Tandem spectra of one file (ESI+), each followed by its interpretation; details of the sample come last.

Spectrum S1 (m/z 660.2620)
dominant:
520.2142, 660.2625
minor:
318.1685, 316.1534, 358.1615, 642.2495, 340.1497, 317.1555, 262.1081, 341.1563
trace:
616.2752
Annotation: Ion formula probably C31H43NNaO13+. RT = 414 s

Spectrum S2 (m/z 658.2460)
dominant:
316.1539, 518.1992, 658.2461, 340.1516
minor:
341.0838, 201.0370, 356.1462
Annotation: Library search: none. Tentative formulas, best first: C31H41NNaO13+ (100% of fragment height). RT = 416 s

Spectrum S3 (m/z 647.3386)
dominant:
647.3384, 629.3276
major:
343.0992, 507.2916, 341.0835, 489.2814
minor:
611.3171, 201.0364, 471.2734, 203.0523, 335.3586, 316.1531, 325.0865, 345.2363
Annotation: Likely formula C33H52O11 ([M+Na]+, ion C33H52NaO11+). RT = 419 s

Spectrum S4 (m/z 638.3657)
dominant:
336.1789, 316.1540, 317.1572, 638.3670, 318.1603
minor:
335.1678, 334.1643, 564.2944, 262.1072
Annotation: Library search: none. Tentative formulas, best first: C35H53NNaO8+ (95% of fragment height). RT = 420 s

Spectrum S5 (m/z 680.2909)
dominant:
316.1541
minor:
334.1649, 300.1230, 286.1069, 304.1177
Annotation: Ion formula probably C33H46NO14+. RT = 420 s

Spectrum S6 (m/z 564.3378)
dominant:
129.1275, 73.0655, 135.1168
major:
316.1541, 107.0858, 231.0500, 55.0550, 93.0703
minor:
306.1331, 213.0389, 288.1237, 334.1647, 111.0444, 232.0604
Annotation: Fragment formulas: 135.1168 C10H15+, 129.1275 C8H17O+, 73.0655 C4H9O+. Ion formula probably C27H50NO11+. RT = 421 s

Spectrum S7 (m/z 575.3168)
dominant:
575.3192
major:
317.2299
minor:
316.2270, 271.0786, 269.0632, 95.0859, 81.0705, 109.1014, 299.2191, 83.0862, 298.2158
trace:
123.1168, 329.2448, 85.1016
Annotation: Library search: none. No formula scored well. Fragments with one fitting formula: 123.1168 C9H15+, 109.1014 C8H13+, 95.0859 C7H11+, 85.1016 C6H13+, 83.0862 C6H11+, 81.0705 C6H9+. RT = 422 s

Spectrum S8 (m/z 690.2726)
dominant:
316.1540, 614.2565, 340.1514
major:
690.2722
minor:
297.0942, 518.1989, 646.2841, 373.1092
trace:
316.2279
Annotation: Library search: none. Tentative formulas, best first: C32H45NNaO14+ (92% of fragment height). RT = 424 s

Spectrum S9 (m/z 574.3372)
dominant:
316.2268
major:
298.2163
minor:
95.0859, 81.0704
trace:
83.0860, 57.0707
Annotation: Ion formula probably C32H48NO8+. RT = 433 s

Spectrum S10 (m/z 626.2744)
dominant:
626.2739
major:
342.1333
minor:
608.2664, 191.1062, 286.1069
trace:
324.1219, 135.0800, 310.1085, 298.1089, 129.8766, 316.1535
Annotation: Likely formula C37H39NO8 ([M+H]+, ion C37H40NO8+). RT = 434 s.
Ranked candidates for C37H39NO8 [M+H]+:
- 46% CCOc1cc(C2C(C(=O)OCCc3ccccc3)=C(C)NC3=C2C(=O)CC(c2ccc(OC)c(OC)c2)C3)ccc1OC(C)=O
- 15% CCOc1cc(C2C3=C(CC(c4ccc(OC)c(OC)c4)CC3=O)N=C(C)C2C(=O)OCCc2ccccc2)ccc1OC(C)=O
- 39% not listed

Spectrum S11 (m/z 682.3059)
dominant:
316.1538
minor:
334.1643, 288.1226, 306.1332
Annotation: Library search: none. Tentative formulas, best first: C33H48NO14+ (95% of fragment height); C28H48N3O16+ (100% of fragment height). Under C33H48NO14+: peaks explained: 334.1643 C18H24NO5+, 316.1538 C18H22NO4+, 306.1332 C16H20NO5+, 288.1226 C16H18NO4+. RT = 443 s

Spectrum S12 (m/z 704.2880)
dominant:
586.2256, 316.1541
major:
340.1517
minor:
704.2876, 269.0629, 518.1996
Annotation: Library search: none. Tentative formulas, best first: C33H47NNaO14+ (100% of fragment height). RT = 444 s

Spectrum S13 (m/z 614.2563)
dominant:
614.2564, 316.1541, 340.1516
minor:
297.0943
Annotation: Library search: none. Tentative formulas, best first: C27H40N3O13+ (100% of fragment height). RT = 449 s

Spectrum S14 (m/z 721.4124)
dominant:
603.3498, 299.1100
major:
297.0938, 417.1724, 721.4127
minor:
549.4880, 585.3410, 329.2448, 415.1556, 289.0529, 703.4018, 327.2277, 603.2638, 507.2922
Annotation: Likely formula C37H62O12 ([M+Na]+, ion C37H62NaO12+). This ion alone may not settle the call. RT = 456 s

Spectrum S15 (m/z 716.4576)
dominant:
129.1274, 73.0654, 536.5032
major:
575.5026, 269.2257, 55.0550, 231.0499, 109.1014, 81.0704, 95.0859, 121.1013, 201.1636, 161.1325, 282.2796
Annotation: Fragments: 129.1274 C8H17O+, 73.0654 C4H9O+. Ion formula probably C37H66NO12+. RT = 457 s

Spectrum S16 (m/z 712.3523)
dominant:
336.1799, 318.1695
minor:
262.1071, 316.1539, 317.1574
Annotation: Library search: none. Tentative formulas, best first: C33H55NNaO14+ (100% of fragment height). RT = 459 s

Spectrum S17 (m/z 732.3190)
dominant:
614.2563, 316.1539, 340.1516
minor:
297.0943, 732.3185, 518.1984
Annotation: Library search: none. Tentative formulas, best first: C35H51NNaO14+ (100% of fragment height). RT = 462 s

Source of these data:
Source: Ptelea trifoliata
Instrument: Orbitrap Fusion
Setting: botanical garden, adult live plants
Material: leaf
Dataset: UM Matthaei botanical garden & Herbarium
Tags: Plant peptides
MassIVE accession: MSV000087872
